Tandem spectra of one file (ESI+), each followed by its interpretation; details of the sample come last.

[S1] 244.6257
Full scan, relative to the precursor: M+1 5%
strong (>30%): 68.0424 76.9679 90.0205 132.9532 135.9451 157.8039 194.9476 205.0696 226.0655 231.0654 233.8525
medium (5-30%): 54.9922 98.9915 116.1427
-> No formula scored well. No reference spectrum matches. Retention 718 s. Energy setting: 15.

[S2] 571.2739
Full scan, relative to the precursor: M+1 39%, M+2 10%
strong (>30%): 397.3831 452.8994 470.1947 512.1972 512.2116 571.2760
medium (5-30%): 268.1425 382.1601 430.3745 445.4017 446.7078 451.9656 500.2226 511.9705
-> Neutral losses: C3H9N to 512.1972. No formula scored well. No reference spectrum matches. Retention 726 s. Energy setting: 15.

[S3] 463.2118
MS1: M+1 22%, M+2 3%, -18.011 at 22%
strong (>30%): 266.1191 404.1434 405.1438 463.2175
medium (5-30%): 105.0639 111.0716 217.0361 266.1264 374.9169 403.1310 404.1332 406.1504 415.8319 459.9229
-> Candidate ion formulas, none certain: C24H32KN4O3+ 0.69. Top candidate: [M+K]+ of C24H32N4O3. Under C24H32KN4O3+: assigned ions: 404.1332 C21H23KN3O3+, 266.1191 C17H16NO2+, 105.0639 C3H9N2O2+. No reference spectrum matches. Retention 726 s. Energy setting: 15.

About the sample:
Mass spectrometer: Waters SYNAPT G2-S
